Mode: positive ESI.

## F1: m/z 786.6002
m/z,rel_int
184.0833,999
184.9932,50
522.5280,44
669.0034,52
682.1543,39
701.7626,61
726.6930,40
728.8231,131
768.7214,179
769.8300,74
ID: Tentative composition C44H85NO8P+. This scan alone may not settle the call. Elutes at 88.5 min.

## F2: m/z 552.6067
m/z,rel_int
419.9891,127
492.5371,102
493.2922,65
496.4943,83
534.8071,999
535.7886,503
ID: Tentative composition C37H78NO+. Elutes at 89.1 min.

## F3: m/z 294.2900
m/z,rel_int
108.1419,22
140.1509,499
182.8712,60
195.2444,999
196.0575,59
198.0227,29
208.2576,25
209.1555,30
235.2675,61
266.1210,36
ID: Ion formula C18H36N3+; adduct and structure open. This scan alone may not settle the call. Some main peaks are unassigned, so the spectrum may be mixed. Elutes at 87.5 min.

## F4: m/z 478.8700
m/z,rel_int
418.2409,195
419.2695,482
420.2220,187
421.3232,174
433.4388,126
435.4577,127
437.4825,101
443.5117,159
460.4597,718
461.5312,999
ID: Likely inorganic or metal-containing ion. This scan alone may not settle the call. Elutes at 88.7 min.

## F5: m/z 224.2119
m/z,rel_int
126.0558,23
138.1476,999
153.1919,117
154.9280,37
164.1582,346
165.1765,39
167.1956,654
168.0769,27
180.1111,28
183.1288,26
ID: Ion formula C13H26N3+; adduct and structure open. This scan alone may not settle the call. Some main peaks are unassigned, so the spectrum may be mixed. Elutes at 89.1 min.

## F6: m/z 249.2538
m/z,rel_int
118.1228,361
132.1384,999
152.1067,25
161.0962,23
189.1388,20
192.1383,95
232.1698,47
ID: Small ions: 132.1384 C7H18NO+, 118.1228 C6H16NO+. No formula scored well. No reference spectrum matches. Elutes at 88.7 min.

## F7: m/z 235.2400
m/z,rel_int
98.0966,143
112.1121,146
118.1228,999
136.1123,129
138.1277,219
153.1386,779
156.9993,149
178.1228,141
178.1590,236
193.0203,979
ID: Possibly a dimer of the ion at 118.1228. Small ions: 118.1228 C6H16NO+. No formula scored well. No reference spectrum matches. Elutes at 88.6 min.

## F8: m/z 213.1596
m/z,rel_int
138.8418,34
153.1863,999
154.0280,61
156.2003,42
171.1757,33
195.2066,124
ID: Ion formula C11H21N2O2+; adduct and structure open. This scan alone may not settle the call. Some main peaks are unassigned, so the spectrum may be mixed. Elutes at 89.0 min.

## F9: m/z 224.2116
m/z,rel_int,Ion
110.0959,166,C7H12N+
138.1614,558,
152.1555,999,
153.0592,72,
164.1657,174,
165.1548,57,
167.2184,241,
182.1487,64,
206.2156,87,
207.1711,65,
ID: C13H26N3+; most likely C13H25N3 as [M+H]+. No structure assigned. This scan alone may not settle the call. Elutes at 88.0 min.

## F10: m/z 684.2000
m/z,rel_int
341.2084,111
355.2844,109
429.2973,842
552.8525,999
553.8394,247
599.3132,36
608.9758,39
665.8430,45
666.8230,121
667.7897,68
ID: Likely siloxane background ion. This scan alone may not settle the call. Elutes at 87.8 min.

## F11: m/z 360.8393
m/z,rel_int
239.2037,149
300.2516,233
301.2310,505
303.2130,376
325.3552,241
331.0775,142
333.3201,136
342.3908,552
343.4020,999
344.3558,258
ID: Likely inorganic or metal-containing ion. This scan alone may not settle the call. Elutes at 88.7 min.

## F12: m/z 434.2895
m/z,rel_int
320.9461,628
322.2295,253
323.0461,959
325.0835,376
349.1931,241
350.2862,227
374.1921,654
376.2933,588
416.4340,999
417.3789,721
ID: Tentative composition C25H40NO5+. Some main peaks are unassigned, so the spectrum may be mixed. Elutes at 88.6 min.

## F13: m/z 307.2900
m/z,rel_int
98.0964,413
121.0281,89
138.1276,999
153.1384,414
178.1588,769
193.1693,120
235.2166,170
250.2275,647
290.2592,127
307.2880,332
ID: Small ions: 98.0964 C6H12N+. No formula scored well. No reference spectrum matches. Elutes at 87.7 min.

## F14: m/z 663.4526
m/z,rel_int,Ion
439.2028,118,C26H32O4P+
495.2650,999,C30H40O4P+
551.3279,776,C34H48O4P+
607.3903,239,C38H56O4P+
663.4562,40,C42H64O4P+ precursor
ID: [M+H]+ of C42H63O4P, probably Tris(2,4-di-tert-butylphenyl)phosphate, CC(C)(C)c1ccc(OP(=O)(Oc2ccc(C(C)(C)C)cc2C(C)(C)C)Oc2ccc(C(C)(C)C)cc2C(C)(C)C)c(C(C)(C)C)c1. Likely class: Organic phosphoric acids and derivatives. Elutes at 89.2 min.
Structure candidates for C42H63O4P [M+H]+, most likely first: Tris(2,4-di-tert-butylphenyl)phosphate, CC(C)(C)c1ccc(OP(=O)(Oc2ccc(C(C)(C)C)cc2C(C)(C)C)Oc2ccc(C(C)(C)C)cc2C(C)(C)C)c(C(C)(C)C)c1 (80%); tris(3,5-ditert-butylphenyl) phosphate, CC(C)(C)c1cc(OP(=O)(Oc2cc(C(C)(C)C)cc(C(C)(C)C)c2)Oc2cc(C(C)(C)C)cc(C(C)(C)C)c2)cc(C(C)(C)C)c1 (4%); other (16%)

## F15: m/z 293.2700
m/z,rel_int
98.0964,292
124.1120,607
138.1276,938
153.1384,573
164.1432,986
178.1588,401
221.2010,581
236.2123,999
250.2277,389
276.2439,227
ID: Mass differences fit NH3 to 276.2439. Formula candidates: C17H33N4+ 0.87. If right, neutral C17H32N4, [M+H]+. If C17H33N4+: assigned ions: 276.2439 C17H30N3+, 250.2277 C15H28N3+, 236.2123 C14H26N3+, 221.2010 C14H25N2+, 178.1588 C12H20N+, 164.1432 C11H18N+, 153.1384 C9H17N2+, 138.1276 C9H16N+, 124.1120 C8H14N+, 98.0964 C6H12N+. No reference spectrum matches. Elutes at 87.6 min.

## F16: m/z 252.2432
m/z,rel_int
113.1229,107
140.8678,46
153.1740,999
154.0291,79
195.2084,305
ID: Ion formula C15H30N3+; adduct and structure open. This scan alone may not settle the call. Some main peaks are unassigned, so the spectrum may be mixed. Elutes at 88.1 min.

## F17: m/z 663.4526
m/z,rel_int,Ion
439.2028,120,C26H32O4P+
495.2650,999,C30H40O4P+
551.3281,787,C34H48O4P+
607.3904,257,C38H56O4P+
663.4579,47,C42H64O4P+ precursor
ID: [M+H]+ of C42H63O4P, probably Tris(2,4-di-tert-butylphenyl)phosphate, CC(C)(C)c1ccc(OP(=O)(Oc2ccc(C(C)(C)C)cc2C(C)(C)C)Oc2ccc(C(C)(C)C)cc2C(C)(C)C)c(C(C)(C)C)c1. Likely class: Organic phosphoric acids and derivatives. Elutes at 88.1 min.
Structure candidates for C42H63O4P [M+H]+, most likely first: Tris(2,4-di-tert-butylphenyl)phosphate, CC(C)(C)c1ccc(OP(=O)(Oc2ccc(C(C)(C)C)cc2C(C)(C)C)Oc2ccc(C(C)(C)C)cc2C(C)(C)C)c(C(C)(C)C)c1 (80%); tris(3,5-ditert-butylphenyl) phosphate, CC(C)(C)c1cc(OP(=O)(Oc2cc(C(C)(C)C)cc(C(C)(C)C)c2)Oc2cc(C(C)(C)C)cc(C(C)(C)C)c2)cc(C(C)(C)C)c1 (4%); other (16%)

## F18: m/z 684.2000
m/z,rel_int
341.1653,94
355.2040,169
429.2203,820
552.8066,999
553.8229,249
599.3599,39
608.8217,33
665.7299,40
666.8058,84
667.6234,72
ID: Likely siloxane background ion. This scan alone may not settle the call. Elutes at 88.9 min.

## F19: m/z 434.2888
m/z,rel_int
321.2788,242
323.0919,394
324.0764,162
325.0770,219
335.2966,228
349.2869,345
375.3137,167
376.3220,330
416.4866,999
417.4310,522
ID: Tentative composition C25H40NO5+. Some main peaks are unassigned, so the spectrum may be mixed. Elutes at 87.6 min.

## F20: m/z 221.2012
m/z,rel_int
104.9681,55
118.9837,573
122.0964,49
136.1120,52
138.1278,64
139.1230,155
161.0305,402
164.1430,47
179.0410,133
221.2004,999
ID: Small ions: 164.1430 C11H18N+, 139.1230 C8H15N2+, 138.1278 C9H16N+, 136.1120 C9H14N+, 122.0964 C8H12N+. No formula scored well. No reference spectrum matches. Elutes at 89.2 min.

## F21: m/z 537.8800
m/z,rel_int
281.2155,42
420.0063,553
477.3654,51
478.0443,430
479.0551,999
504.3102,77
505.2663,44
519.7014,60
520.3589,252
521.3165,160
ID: Likely inorganic or metal-containing ion. This scan alone may not settle the call. Elutes at 88.2 min.

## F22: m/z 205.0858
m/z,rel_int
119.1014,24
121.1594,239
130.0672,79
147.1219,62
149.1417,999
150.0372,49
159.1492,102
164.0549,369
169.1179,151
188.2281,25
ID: Tentative composition C12H13O3+. This scan alone may not settle the call. Some main peaks are unassigned, so the spectrum may be mixed. Elutes at 88.4 min.

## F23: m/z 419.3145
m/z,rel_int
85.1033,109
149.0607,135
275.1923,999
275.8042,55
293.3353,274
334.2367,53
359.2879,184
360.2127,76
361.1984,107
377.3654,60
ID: Tentative composition C26H43O4+. This scan alone may not settle the call. Some main peaks are unassigned, so the spectrum may be mixed. Elutes at 87.8 min.

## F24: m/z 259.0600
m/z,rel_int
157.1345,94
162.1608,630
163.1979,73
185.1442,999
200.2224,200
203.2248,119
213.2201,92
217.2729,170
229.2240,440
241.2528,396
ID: Tentative composition C14H11O5+. This scan alone may not settle the call. Some main peaks are unassigned, so the spectrum may be mixed. Elutes at 87.9 min.

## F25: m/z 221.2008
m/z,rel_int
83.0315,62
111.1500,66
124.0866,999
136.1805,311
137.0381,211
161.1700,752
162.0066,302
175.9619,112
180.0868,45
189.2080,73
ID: Tentative composition C14H25N2+. This ion alone may not settle the call. Some main peaks are unassigned, so the spectrum may be mixed. Elutes at 87.5 min.

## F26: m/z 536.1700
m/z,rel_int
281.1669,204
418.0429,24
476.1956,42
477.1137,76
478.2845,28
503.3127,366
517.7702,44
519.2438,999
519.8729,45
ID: Likely siloxane background ion. This scan alone may not settle the call. Elutes at 88.2 min.

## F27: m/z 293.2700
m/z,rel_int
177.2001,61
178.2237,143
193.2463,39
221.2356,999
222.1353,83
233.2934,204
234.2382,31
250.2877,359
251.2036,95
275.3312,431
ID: Ion formula C17H33N4+; adduct and structure open. This scan alone may not settle the call. Some main peaks are unassigned, so the spectrum may be mixed. Elutes at 88.6 min.

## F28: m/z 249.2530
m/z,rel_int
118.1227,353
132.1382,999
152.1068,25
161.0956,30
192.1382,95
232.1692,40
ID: Small ions: 132.1382 C7H18NO+, 118.1227 C6H16NO+. No formula scored well. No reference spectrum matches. Elutes at 87.6 min.

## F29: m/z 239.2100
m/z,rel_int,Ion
124.1120,74,C8H14N+
138.1276,56,C9H16N+
139.1117,51,C9H15O+
164.1432,57,C11H18N+
182.1537,359,C11H20NO+
196.1693,103,C12H22NO+
197.0403,64,
221.2011,85,C14H25N2+
222.1850,135,C14H24NO+
239.2115,999,C14H27N2O+ precursor
ID: C14H27N2O+; most likely C14H26N2O as [M+H]+. No structure assigned. Elutes at 88.5 min.

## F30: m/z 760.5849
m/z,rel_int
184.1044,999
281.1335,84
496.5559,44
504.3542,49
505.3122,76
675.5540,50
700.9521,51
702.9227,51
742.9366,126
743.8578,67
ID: Tentative composition C42H83NO8P+. This scan alone may not settle the call. Some main peaks are unassigned, so the spectrum may be mixed. Elutes at 88.6 min.

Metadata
Species: Homo sapiens
Acquired on: LTQ Orbitrap Velos
Time: 48 h
Treatment: mock infection
Material: primary human airway epithelial cells
Method: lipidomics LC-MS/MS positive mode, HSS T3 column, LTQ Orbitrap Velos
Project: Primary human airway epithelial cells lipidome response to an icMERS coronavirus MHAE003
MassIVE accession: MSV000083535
